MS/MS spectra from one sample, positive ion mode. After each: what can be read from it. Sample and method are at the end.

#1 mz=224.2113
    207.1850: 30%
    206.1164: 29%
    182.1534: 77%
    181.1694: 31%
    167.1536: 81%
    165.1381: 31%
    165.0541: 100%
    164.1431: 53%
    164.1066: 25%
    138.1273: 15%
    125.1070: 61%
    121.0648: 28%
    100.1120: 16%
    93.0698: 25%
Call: Losses from the precursor: NH3 to 207.1850, C3H9N to 165.1381. Tentative composition C13H26N3+. This spectrum alone may not be enough to confirm it. Estimated probability 0.79. It comes off at 33.2 min.

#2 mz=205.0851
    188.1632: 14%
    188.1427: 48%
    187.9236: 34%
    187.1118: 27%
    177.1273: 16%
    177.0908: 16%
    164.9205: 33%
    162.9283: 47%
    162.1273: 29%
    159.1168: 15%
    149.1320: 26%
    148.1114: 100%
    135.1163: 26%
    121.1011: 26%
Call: Losses from the precursor: CO to 177.0908. Tentative composition C12H13O3+. This spectrum alone may not be enough to confirm it. It comes off at 33.7 min.

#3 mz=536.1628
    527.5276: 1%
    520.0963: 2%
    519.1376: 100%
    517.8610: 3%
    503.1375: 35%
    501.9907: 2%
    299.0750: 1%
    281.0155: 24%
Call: Likely siloxane background ion. A better scan would help confirm this. Estimated probability 0.93. It comes off at 33.9 min.

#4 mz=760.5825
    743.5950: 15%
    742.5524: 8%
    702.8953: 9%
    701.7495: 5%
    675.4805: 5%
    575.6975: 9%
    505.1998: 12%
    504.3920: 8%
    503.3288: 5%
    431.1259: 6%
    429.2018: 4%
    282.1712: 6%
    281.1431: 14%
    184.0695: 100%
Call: Ion formula C42H83NO8P+; adduct and structure open. It comes off at 33.4 min.

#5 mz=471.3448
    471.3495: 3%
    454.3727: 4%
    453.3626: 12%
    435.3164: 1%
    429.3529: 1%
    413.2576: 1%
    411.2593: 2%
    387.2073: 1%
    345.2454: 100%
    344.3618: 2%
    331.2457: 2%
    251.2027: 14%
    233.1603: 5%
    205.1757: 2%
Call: Ion formula C30H47O4+; adduct and structure open. A better scan would help confirm this. It comes off at 33.4 min.

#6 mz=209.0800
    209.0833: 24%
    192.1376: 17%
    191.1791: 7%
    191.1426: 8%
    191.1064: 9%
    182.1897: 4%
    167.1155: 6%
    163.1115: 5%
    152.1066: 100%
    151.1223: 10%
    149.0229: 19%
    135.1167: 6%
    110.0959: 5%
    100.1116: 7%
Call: Tentative composition C11H13O4+. It comes off at 35.9 min.

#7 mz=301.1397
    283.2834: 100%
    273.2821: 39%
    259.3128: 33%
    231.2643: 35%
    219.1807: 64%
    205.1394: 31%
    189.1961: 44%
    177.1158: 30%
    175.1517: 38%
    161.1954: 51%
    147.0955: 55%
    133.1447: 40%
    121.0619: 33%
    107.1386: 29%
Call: Ion formula C16H22NaO4+; adduct and structure open. A better scan would help confirm this. It comes off at 33.7 min.

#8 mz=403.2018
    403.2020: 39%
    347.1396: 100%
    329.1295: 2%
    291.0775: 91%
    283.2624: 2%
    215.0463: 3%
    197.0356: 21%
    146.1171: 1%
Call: Losses from the precursor: C4H8 to 347.1396. Fragments: 347.1396 C19H24O4P+, 291.0775 C15H16O4P+, 197.0356 C9H10O3P+. Tentative composition C23H32O4P+. Estimated probability 0.60. It comes off at 33.5 min.
Structure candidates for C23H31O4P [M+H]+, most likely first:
Cc1cc2c(c(C(C)(C)C)c1)OP(=O)(O)Oc1c(cc(C)cc1C(C)(C)C)C2, p=0.16
other, p=0.84

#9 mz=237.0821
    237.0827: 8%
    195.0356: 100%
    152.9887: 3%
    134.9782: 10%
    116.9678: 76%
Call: Reads as calcium adduct ion (CaC8H21O3S+). Estimated probability 0.93. It comes off at 33.7 min.

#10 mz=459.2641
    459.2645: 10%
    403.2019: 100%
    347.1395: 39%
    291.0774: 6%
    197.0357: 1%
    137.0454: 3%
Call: Losses from the precursor: C4H8 to 403.2019. Tentative composition C27H40O4P+. Estimated probability 0.54. It comes off at 33.5 min.

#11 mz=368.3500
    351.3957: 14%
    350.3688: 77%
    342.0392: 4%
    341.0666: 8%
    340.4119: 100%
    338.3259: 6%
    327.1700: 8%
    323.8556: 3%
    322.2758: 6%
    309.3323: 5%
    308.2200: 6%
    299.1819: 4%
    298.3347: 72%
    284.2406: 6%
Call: Ion formula C23H46NO2+; adduct and structure open. A better scan would help confirm this. Some main peaks are unassigned, so the spectrum may be mixed. It comes off at 35.4 min.

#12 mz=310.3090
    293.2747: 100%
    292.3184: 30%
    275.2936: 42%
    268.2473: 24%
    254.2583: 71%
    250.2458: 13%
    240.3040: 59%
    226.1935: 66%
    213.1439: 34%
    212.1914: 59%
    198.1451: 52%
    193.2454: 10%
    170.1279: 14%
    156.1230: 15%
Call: Tentative composition C20H40NO+. Some main peaks are unassigned, so the spectrum may be mixed. It comes off at 34.5 min.

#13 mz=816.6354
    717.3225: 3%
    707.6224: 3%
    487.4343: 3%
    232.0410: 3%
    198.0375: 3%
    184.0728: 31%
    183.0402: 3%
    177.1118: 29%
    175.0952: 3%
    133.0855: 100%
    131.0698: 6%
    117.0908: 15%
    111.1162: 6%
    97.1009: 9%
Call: Low-mass fragments fit 133.0855 C6H13O3+, 117.0908 C6H13O2+, 97.1009 C7H13+. It comes off at 33.1 min.

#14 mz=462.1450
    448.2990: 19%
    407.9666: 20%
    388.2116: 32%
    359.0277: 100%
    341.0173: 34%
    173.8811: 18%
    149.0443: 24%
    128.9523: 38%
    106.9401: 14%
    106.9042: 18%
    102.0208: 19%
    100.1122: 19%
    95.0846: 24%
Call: Low-mass fragments fit 100.1122 C6H14N+, 95.0846 C7H11+. It comes off at 34.7 min.

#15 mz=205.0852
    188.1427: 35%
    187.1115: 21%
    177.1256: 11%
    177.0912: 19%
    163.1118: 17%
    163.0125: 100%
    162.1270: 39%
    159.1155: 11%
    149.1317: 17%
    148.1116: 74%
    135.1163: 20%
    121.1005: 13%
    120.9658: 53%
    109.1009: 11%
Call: Losses from the precursor: CO to 177.0912. Tentative composition C12H13O3+. This spectrum alone may not be enough to confirm it. It comes off at 32.6 min.

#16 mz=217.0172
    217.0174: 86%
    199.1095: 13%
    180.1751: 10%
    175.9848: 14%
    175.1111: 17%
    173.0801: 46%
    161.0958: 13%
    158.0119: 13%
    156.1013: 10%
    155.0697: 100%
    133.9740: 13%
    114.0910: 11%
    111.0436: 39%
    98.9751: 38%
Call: Unknown. It comes off at 33.1 min.

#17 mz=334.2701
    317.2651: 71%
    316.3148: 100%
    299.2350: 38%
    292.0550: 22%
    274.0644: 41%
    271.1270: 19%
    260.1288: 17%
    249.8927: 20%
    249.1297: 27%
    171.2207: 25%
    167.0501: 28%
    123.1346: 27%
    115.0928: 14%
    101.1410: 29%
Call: Losses from the precursor: H2O + NH3 to 299.2350. It comes off at 35.1 min.

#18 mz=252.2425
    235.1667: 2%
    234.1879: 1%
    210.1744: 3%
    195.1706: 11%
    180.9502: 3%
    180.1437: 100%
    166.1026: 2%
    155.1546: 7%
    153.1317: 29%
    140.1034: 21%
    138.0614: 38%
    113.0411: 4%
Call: Ion formula C15H30N3+; adduct and structure open. A better scan would help confirm this. Some main peaks are unassigned, so the spectrum may be mixed. It comes off at 34.9 min.

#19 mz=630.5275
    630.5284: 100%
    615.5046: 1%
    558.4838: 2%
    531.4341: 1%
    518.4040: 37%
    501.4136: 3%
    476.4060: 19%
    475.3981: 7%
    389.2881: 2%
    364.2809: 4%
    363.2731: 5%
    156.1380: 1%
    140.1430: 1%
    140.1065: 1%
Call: Ranked ion formulas (unconfirmed): C36H72NO7+ 0.85. Under C36H72NO7+: assigned ions: 518.4040 C28H56NO7+, 501.4136 C29H57O6+, 475.3981 C27H55O6+, 363.2731 C19H39O6+. It comes off at 34.8 min.

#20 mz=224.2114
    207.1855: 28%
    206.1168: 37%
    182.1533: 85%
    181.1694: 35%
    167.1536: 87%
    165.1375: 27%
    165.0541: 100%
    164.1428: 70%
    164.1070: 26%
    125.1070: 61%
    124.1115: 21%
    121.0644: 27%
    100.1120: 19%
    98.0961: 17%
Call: Losses from the precursor: NH3 to 207.1855, C3H9N to 165.1375. Peaks explained: 181.1694 C11H21N2+, 167.1536 C10H19N2+, 164.1428 C11H18N+, 125.1070 C7H13N2+. C13H26N3+; most likely C13H25N3 as [M+H]+. No structure assigned. Estimated probability 0.83. It comes off at 35.7 min.
Structure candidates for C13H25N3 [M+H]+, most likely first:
CC(C)C1N2CC3(C)CN1CC(C)(C2)C3N, p=0.11
other, p=0.89

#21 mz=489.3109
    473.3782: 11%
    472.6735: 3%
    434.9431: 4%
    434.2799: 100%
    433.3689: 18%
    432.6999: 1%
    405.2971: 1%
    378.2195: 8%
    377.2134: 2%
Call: Ion formula C29H46O4P+; adduct and structure open. A better scan would help confirm this. It comes off at 33.4 min.

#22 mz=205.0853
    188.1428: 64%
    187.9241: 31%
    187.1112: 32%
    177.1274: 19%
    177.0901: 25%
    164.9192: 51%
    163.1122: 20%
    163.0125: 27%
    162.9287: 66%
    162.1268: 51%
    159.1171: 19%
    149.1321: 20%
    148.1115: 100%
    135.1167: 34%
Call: Losses from the precursor: CO to 177.0901. Tentative composition C12H13O3+. This spectrum alone may not be enough to confirm it. It comes off at 34.9 min.

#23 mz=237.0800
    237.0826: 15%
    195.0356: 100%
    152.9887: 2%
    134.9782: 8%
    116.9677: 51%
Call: Reads as calcium adduct ion (CaC8H21O3S+). Estimated probability 0.93. It comes off at 32.7 min.

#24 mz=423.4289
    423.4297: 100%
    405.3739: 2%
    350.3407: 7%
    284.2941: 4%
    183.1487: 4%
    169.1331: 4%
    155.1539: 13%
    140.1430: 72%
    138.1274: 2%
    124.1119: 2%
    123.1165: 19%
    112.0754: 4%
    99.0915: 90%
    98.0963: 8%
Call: [M+H]+ of C27H54N2O; a weak lead is N-(2,2,6,6-tetramethylpiperidin-4-yl)octadecanamide, CCCCCCCCCCCCCCCCCC(=O)NC1CC(C)(C)NC(C)(C)C1 or something close to it. Estimated probability 0.65. It comes off at 33.9 min.
Structure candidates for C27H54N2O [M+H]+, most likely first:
N-(2,2,6,6-tetramethylpiperidin-4-yl)octadecanamide, CCCCCCCCCCCCCCCCCC(=O)NC1CC(C)(C)NC(C)(C)C1, p=0.65
other, p=0.35

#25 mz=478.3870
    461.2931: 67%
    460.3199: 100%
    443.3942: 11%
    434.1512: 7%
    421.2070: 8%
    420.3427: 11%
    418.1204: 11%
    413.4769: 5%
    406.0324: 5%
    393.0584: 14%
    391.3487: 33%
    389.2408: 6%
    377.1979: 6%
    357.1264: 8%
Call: Tentative composition C29H52NO4+. Some main peaks are unassigned, so the spectrum may be mixed. It comes off at 34.2 min.

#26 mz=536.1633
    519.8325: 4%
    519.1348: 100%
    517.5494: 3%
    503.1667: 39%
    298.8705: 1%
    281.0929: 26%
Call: Likely siloxane background ion. A better scan would help confirm this. Estimated probability 0.93. It comes off at 32.8 min.

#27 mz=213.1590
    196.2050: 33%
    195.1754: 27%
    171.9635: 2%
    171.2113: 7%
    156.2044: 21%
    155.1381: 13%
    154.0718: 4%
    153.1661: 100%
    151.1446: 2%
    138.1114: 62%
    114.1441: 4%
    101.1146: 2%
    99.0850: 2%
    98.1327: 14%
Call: Ion formula C11H21N2O2+; adduct and structure open. A better scan would help confirm this. Some main peaks are unassigned, so the spectrum may be mixed. It comes off at 34.4 min.

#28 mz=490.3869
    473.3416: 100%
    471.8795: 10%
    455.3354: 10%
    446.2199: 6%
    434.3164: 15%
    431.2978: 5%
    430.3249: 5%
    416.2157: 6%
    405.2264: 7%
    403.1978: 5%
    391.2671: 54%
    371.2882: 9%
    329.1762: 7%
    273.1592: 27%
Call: Tentative composition C30H52NO4+. Some main peaks are unassigned, so the spectrum may be mixed. It comes off at 34.4 min.

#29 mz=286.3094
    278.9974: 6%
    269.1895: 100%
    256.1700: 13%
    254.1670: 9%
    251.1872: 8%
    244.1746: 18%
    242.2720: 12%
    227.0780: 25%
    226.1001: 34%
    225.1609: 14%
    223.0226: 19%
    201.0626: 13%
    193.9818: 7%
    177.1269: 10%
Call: Tentative composition C18H40NO+. Some main peaks are unassigned, so the spectrum may be mixed. It comes off at 34.1 min.

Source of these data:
Organism: Homo sapiens
Instrument: LTQ Orbitrap Velos
Study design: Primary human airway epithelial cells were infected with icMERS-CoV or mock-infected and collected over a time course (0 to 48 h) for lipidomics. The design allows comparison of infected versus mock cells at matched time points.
Extract: MPLEx chloroform/methanol, organic phase
Method: lipidomics, positive mode, LTQ Orbitrap Velos, HSS T3 column
Material: primary human airway epithelial cells
Treatment: mock infection
Time: 12 h
Data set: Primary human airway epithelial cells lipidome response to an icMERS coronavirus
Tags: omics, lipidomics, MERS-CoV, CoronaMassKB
